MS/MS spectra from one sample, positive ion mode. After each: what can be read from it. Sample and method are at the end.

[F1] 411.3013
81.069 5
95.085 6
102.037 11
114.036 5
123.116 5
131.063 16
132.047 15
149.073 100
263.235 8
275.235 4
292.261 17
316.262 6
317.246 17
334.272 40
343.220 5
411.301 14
C23H43N2O2S+; most likely C23H42N2O2S as [M+H]+. No structure assigned. (p = 0.86). RT 5.4 min. Collision energy 27.
Fragment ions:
- 411.301 precursor
- 334.272 C21H36NO2+
- 317.246 C21H33O2+
- 316.262 C21H34NO+
- 292.261 C19H34NO+
- 275.235 C19H31O+
- 263.235 C18H31O+
- 149.073 C5H13N2OS+
- 132.047 C5H10NOS+
- 131.063 C5H11N2S+
- 123.116 C9H15+
- 114.036 C5H8NS+
- 102.037 C4H8NS+
- 95.085 C7H11+
- 81.069 C6H9+
Chance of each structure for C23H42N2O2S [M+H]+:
- CCCCCC=CCC=CCCCCCCCC(=O)NCCC(=O)NCCS (in silico), p=22%
- none of these, p=78%

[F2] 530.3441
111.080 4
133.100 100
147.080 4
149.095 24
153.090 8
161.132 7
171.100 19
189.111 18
C31H48NO6+; most likely C31H44O6 as [M+NH4]+. No structure assigned. (p = 0.88). RT 5.3 min. Collision energy 27.
Fragment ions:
- 189.111 C9H17O4+
- 171.100 C9H15O3+
- 161.132 C12H17+
- 153.090 C9H13O2+
- 149.095 C10H13O+
- 147.080 C10H11O+
- 133.100 C10H13+
- 111.080 C7H11O+

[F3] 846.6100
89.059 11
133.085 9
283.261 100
Likely CCCCCCCCCCCCCCCC(=O)OCCOCCOCCOCCOCCOCCOCCOCCOCCOCCOCCOCCOCCO or a close isomer (C42H84O15, [M+NH4]+). (p = 0.73). RT 5.4 min. Collision energy 27.
Fragment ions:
- 283.261 C18H35O2+
- 133.085 C6H13O3+
- 89.059 C4H9O2+
Chance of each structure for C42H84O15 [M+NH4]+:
- CCCCCCCCCCCCCCCC(=O)OCCOCCOCCOCCOCCOCCOCCOCCOCCOCCOCCOCCOCCO, p=73%
- none of these, p=27%

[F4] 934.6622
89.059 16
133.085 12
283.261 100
Tentatively CCCCCCCCCCCCCCCC(=O)OCCOCCOCCOCCOCCOCCOCCOCCOCCOCCOCCOCCOCCOCCOCCO or a related isomer (C46H92O17, [M+NH4]+). (p = 0.69). RT 5.4 min. Collision energy 27.
Fragment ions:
- 283.261 C18H35O2+
- 133.085 C6H13O3+
- 89.059 C4H9O2+
Chance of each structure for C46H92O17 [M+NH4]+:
- CCCCCCCCCCCCCCCC(=O)OCCOCCOCCOCCOCCOCCOCCOCCOCCOCCOCCOCCOCCOCCOCCO, p=69%
- none of these, p=31%

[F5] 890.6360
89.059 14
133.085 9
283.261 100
Likely CCCCCCCCCCCCCCCC(=O)OCCOCCOCCOCCOCCOCCOCCOCCOCCOCCOCCOCCOCCOCCO or a close isomer (C44H88O16, [M+NH4]+). (p = 0.73). RT 5.4 min. Collision energy 27.
Fragment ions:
- 283.261 C18H35O2+
- 133.085 C6H13O3+
- 89.059 C4H9O2+
Chance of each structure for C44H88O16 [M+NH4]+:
- CCCCCCCCCCCCCCCC(=O)OCCOCCOCCOCCOCCOCCOCCOCCOCCOCCOCCOCCOCCOCCO, p=73%
- none of these, p=27%

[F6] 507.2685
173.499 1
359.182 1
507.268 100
The ion is C29H40NaO6+. Another ion of the same compound would help confirm this. RT 5.4 min. Collision energy 27.

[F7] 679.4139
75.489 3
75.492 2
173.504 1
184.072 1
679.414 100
The ion is C39H60NaO8+. Another ion of the same compound would help confirm this. RT 5.3 min. Collision energy 27.

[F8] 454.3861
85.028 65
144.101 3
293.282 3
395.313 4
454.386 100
A weak lead: CAR 20:1, C27H52NO4, [M]+. (p = 0.61). RT 5.2 min. Collision energy 27.
Fragment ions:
- 454.386 precursor
- 395.313 C24H43O4+
- 293.282 C20H37O+
- 144.101 C7H14NO2+
- 85.028 C4H5O2+

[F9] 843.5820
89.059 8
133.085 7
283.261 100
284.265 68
C46H84N4NaO4S2+; most likely C23H42N2O2S as [2M+Na]+. No structure assigned. Another ion of the same compound would help confirm this. (p = 0.80). RT 5.4 min. Collision energy 27.
Fragment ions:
- 283.261 C18H35O2+

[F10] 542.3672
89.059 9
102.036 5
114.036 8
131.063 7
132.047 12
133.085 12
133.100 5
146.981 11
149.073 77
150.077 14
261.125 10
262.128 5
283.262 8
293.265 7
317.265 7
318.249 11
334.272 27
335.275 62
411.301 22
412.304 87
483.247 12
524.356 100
C29H53N2O5S+; most likely C29H52N2O5S as [M+H]+. No structure assigned. Class: Fatty Acyls. What was isolated is the M+1 isotope of that ion. (p = 0.87). RT 5.4 min. Collision energy 27.

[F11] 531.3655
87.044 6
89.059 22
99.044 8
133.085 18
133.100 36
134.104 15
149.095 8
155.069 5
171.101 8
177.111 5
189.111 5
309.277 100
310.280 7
Low-mass fragments fit 133.100 C10H13+, 89.059 C4H9O2+, 87.044 C4H7O2+. Often a marker: 89.059 (polyethylene glycol unit); isomers are possible. Formula candidates: C27H51N2O8+ 0.17. The spectrum may be mixed. RT 5.3 min. Collision energy 27.

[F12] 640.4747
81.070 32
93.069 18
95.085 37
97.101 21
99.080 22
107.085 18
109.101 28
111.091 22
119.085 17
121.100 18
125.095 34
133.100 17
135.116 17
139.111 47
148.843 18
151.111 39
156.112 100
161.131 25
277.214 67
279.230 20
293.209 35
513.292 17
Ion formula probably C36H66NO8+. (p = 0.51). RT 5.2 min. Collision energy 27.
Fragment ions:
- 293.209 C18H29O3+
- 279.230 C18H31O2+
- 277.214 C18H29O2+
- 161.131 C12H17+
- 151.111 C10H15O+
- 139.111 C9H15O+
- 135.116 C10H15+
- 133.100 C10H13+
- 125.095 C8H13O+
- 121.100 C9H13+
- 119.085 C9H11+
- 109.101 C8H13+
- 107.085 C8H11+
- 99.080 C6H11O+
- 97.101 C7H13+
- 95.085 C7H11+
- 93.069 C7H9+
- 81.070 C6H9+

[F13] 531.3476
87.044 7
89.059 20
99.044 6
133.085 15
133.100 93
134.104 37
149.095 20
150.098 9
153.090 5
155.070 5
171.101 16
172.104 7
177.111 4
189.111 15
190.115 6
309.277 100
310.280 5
C31H48NO6+; most likely C31H44O6 as [M+NH4]+. No structure assigned. What was isolated is the M+1 isotope of that ion. (p = 0.78). RT 5.3 min. Collision energy 27.

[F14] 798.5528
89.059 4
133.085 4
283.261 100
C40H80NO14+; most likely C40H76O14 as [M+NH4]+. No structure assigned. (p = 0.77). RT 5.4 min. Collision energy 27.
Fragment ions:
- 283.261 C18H35O2+
- 133.085 C6H13O3+
- 89.059 C4H9O2+
Chance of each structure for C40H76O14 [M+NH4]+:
- CCCCCCCCCCCCCCCC(=O)OCCOCCOCCOCCOCCOCCOCCOCCOCCOC(=O)CCCCC(=O)O, p=17%
- none of these, p=83%

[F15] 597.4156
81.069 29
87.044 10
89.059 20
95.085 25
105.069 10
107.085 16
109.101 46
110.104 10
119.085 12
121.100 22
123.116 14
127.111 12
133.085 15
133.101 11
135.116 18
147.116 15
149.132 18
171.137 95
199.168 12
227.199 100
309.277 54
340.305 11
Low-mass fragments fit 147.116 C11H15+, 135.116 C10H15+, 133.101 C10H13+, 123.116 C9H15+, 119.085 C9H11+, 109.101 C8H13+, 107.085 C8H11+, 105.069 C8H9+, 95.085 C7H11+, 89.059 C4H9O2+, 87.044 C4H7O2+, 81.069 C6H9+. Often a marker: 89.059 (polyethylene glycol unit); isomers are possible. Formula candidates: C30H61O11+ 0.09. The spectrum may be mixed. RT 5.3 min. Collision energy 27.

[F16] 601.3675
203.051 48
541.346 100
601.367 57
C33H54NaO8+; most likely C33H54O8 as [M+Na]+. No structure assigned. (p = 0.80). RT 5.2 min. Collision energy 27.
Fragment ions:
- 601.367 precursor
- 541.346 C31H50NaO6+
- 203.051 C6H12NaO6+

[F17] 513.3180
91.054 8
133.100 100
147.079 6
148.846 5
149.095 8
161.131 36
Ion formula probably C31H45O6+. Another ion of the same compound would help confirm this. (p = 0.67). RT 5.3 min. Collision energy 27.
Fragment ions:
- 161.131 C12H17+
- 149.095 C10H13O+
- 147.079 C10H11O+
- 133.100 C10H13+
- 91.054 C7H7+

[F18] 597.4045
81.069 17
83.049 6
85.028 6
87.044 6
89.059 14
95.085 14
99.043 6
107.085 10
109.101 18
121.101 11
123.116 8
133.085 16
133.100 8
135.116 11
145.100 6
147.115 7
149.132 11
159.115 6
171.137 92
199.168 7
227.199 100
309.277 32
Low-mass fragments fit 149.132 C11H17+, 135.116 C10H15+, 121.101 C9H13+, 109.101 C8H13+, 107.085 C8H11+, 95.085 C7H11+, 89.059 C4H9O2+, 87.044 C4H7O2+, 85.028 C4H5O2+, 81.069 C6H9+. The spectrum may be mixed. RT 5.5 min. Collision energy 27.

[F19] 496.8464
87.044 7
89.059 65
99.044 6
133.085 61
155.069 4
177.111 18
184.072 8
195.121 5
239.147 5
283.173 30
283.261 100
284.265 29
Low-mass fragments fit 89.059 C4H9O2+, 87.044 C4H7O2+. Often a marker: 89.059 (polyethylene glycol unit); isomers are possible. The spectrum may be mixed. RT 5.3 min. Collision energy 27.

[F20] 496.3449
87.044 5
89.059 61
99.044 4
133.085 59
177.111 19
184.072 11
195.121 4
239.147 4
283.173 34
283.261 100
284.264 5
Low-mass fragments fit 89.059 C4H9O2+, 87.044 C4H7O2+. Often a marker: 89.059 (polyethylene glycol unit); isomers are possible. The spectrum may be mixed. RT 5.3 min. Collision energy 27.

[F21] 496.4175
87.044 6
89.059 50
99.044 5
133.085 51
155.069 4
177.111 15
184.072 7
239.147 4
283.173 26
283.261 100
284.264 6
Ion formula probably C26H58NO7+. (p = 0.69) The spectrum may be mixed. RT 5.2 min. Collision energy 27.
Fragment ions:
- 283.173 C12H27O7+
- 239.147 C10H23O6+
- 155.069 C8H11O3+
- 99.044 C5H7O2+
- 87.044 C4H7O2+

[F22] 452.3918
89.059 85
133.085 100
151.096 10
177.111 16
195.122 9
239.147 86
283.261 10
Likely CCCCCCCCCCCCCCOCCOCCOCCOCCOCCO or a close isomer (C24H50O6, [M+NH4]+). (p = 0.74). RT 5.3 min. Collision energy 27.
Fragment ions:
- 239.147 C10H23O6+
- 195.122 C8H19O5+
- 151.096 C6H15O4+
Chance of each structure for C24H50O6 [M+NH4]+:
- CCCCCCCCCCCCCCOCCOCCOCCOCCOCCO, p=74%
- none of these, p=26%

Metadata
Source: Helicoverpa armigera
MS platform: Thermo Fusion Tribrid Orbitrap
Sample metadata: medium: artificial diet; treatment: artificial diet with rCanPI-7 protease inhibitor; time: mid response (12-24 h); material: whole larvae; method: positive mode; sample source: Mid
Title: Metabolic and Lipidomic Trade-offs in Helicoverpa armigera: Dynamics Under Plant Protease Inhibitor-Induced Stress
